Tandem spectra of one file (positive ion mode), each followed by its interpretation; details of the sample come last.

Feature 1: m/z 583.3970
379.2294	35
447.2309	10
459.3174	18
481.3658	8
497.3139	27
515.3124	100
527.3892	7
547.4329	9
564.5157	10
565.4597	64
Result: The ion is C36H55O6+. A better scan would help confirm this. Much of the strong signal is not assigned to this ion. Retention time: 10.2 min.

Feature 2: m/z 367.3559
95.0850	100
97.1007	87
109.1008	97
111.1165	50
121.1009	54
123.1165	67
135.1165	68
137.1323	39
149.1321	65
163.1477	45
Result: A weak lead: FA 24:1, C24H46O2, [M+H]+. Retention time: 10.3 min.
Peaks: m/z 95.0850 C7H11+ | m/z 97.1007 C7H13+ | m/z 109.1008 C8H13+ | m/z 111.1165 C8H15+ | m/z 121.1009 C9H13+ | m/z 123.1165 C9H15+ | m/z 135.1165 C10H15+ | m/z 137.1323 C10H17+ | m/z 149.1321 C11H17+ | m/z 163.1477 C12H19+

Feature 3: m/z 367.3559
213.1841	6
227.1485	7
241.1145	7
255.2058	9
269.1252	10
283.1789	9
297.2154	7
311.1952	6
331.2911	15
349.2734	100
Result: Tentative composition C24H47O2+. Much of the strong signal is not assigned to this ion. Retention time: 10.3 min.

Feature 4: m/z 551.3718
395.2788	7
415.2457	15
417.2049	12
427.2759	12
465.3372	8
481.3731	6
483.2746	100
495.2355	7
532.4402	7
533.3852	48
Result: Tentative composition C35H51O5+. A better scan would help confirm this. Much of the strong signal is not assigned to this ion. Retention time: 10.3 min.

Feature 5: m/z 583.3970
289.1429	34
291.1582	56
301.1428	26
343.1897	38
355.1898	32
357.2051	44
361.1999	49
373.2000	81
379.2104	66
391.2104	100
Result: Likely formula C36H54O6 ([M+H]+, ion C36H55O6+). Retention time: 10.2 min.
Peaks: m/z 289.1429 C17H21O4+ | m/z 291.1582 C17H23O4+ | m/z 301.1428 C18H21O4+ | m/z 343.1897 C21H27O4+ | m/z 355.1898 C22H27O4+ | m/z 357.2051 C22H29O4+ | m/z 361.1999 C21H29O5+ | m/z 373.2000 C22H29O5+ | m/z 379.2104 C21H31O6+ | m/z 391.2104 C22H31O6+

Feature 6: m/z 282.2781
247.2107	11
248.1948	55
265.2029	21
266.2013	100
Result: Tentative composition C18H36NO+. A better scan would help confirm this. Much of the strong signal is not assigned to this ion. Retention time: 10.2 min.

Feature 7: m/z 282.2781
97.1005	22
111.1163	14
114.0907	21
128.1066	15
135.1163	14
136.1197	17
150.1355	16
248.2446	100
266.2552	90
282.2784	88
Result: The ion is C18H36NO+. Retention time: 10.2 min.

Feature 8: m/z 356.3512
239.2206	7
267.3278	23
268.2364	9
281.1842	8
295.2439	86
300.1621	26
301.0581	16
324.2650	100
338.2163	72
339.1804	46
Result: Tentative composition C22H46NO2+. Retention time: 10.2 min.

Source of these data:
Source given for the study: soil microbial community
MS platform: LTQ Orbitrap Velos Pro
Method: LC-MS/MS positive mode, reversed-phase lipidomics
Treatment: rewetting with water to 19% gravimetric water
Time: 20 min after wet-up
Material: arid grassland soil
Dataset: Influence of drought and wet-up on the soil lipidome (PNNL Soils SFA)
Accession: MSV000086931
